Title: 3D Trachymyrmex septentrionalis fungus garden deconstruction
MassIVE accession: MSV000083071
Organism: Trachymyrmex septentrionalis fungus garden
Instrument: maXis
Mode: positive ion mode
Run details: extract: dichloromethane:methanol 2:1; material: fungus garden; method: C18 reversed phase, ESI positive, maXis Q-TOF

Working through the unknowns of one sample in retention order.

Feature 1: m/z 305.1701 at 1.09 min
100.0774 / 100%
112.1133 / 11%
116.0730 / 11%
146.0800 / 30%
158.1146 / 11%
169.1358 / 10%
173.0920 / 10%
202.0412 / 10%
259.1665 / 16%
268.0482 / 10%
Neutral losses: CH2O2 to 259.1665. By mass alone: 112.1133 C7H14N+.

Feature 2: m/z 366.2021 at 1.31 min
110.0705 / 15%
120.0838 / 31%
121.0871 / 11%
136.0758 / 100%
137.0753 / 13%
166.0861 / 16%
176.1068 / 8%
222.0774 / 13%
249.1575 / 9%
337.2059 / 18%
Likely formula C18H27N3O5 ([M+H]+, ion C18H28N3O5+).
Peak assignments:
  m/z 136.0758 C8H10NO+
  m/z 166.0861 C9H12NO2+
  m/z 176.1068 C11H14NO+
  m/z 222.0774 C11H12NO4+

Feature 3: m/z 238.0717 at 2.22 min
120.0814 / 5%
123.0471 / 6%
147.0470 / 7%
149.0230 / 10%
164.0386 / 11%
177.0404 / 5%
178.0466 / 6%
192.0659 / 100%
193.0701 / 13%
Likely formula C11H11NO5 ([M+H]+, ion C11H12NO5+). This scan alone may not settle the call.
Peak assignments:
  m/z 120.0814 C8H10N+
  m/z 149.0230 C8H5O3+ loss of C3H7NO2
  m/z 192.0659 C10H10NO3+ loss of CH2O2

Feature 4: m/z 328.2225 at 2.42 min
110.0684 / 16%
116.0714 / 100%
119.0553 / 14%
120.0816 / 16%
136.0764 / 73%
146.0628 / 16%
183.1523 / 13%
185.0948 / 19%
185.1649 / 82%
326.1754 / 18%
Likely formula C16H29N3O4 ([M+H]+, ion C16H30N3O4+).
Peak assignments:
  m/z 116.0714 C5H10NO2+
  m/z 120.0816 C8H10N+
  m/z 136.0764 C8H10NO+
  m/z 185.1649 C10H21N2O+
Chance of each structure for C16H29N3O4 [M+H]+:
  Ile-Val-Pro, CCC(C)C(N)C(=O)NC(C(=O)N1CCCC1C(=O)O)C(C)C, p=0.14
  Leu-Val-Pro, CC(C)CC(N)C(=O)NC(C(=O)N1CCCC1C(=O)O)C(C)C, p=0.13
  Val-Leu-Pro, CC(C)CC(NC(=O)C(N)C(C)C)C(=O)N1CCCC1C(=O)O, p=0.09
  Val-Ile-Pro, CCC(C)C(NC(=O)C(N)C(C)C)C(=O)N1CCCC1C(=O)O, p=0.07
  not listed, p=0.57

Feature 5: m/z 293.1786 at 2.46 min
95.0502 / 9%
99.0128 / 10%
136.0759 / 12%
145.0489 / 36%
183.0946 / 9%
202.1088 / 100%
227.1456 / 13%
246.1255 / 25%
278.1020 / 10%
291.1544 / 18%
Not annotated.

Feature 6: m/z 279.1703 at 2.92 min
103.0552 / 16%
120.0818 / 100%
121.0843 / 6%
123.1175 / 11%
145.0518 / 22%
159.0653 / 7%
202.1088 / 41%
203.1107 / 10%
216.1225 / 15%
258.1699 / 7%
[M+H]+ of C15H22N2O3; a weak lead is H-Leu-Phe-OH, CC(C)CC(N)C(=O)NC(Cc1ccccc1)C(=O)O or something close to it. Class: Carboxylic acids and derivatives.
Peak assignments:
  m/z 103.0552 C8H7+
  m/z 120.0818 C8H10N+
  m/z 123.1175 C9H15+
  m/z 145.0518 C9H7NO+•

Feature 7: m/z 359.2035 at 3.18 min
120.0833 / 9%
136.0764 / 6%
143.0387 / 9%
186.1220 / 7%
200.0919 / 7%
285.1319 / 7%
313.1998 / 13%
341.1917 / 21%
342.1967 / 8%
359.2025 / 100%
Neutral losses: CH2O2 to 313.1998.

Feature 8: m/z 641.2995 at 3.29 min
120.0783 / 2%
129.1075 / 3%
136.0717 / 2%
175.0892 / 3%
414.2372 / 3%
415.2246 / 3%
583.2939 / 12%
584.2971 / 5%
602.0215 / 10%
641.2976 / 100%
Unassigned.

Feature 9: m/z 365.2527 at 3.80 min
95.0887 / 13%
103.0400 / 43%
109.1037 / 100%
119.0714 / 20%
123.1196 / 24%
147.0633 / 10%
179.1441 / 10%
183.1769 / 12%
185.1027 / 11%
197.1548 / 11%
Ion formula probably C18H37O7+. Some main peaks are unassigned, so the spectrum may be mixed.

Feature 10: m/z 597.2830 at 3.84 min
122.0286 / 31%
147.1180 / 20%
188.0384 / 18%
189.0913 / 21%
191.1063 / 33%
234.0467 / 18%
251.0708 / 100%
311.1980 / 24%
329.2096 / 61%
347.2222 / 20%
By mass alone: 147.1180 C11H15+.

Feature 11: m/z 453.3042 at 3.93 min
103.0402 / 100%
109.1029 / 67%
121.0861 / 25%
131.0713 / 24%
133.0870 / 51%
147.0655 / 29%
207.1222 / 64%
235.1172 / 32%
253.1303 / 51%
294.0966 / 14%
By mass alone: 133.0870 C6H13O3+, 131.0713 C6H11O3+, 121.0861 C5H13O3+, 103.0402 C4H7O3+. Commonly read as 133.0870 (polyethylene glycol unit), though other structures fit.

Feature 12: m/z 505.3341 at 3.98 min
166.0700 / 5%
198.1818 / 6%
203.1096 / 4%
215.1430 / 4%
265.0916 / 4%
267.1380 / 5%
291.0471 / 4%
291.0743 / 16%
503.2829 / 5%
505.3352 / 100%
Unknown.

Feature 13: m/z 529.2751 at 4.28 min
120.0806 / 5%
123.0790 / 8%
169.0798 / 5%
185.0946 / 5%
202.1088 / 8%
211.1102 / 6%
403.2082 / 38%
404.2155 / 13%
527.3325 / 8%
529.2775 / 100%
By mass alone: 120.0806 C8H10N+.

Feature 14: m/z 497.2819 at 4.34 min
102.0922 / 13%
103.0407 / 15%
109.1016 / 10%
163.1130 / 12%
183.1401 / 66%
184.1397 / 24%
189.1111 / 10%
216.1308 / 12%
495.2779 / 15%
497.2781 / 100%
By mass alone: 163.1130 C11H15O+, 109.1016 C8H13+, 102.0922 C5H12NO+.

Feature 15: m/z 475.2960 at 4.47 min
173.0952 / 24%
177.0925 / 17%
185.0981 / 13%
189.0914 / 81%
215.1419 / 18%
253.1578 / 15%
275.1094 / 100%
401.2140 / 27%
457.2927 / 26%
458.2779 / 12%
No confident match or formula.
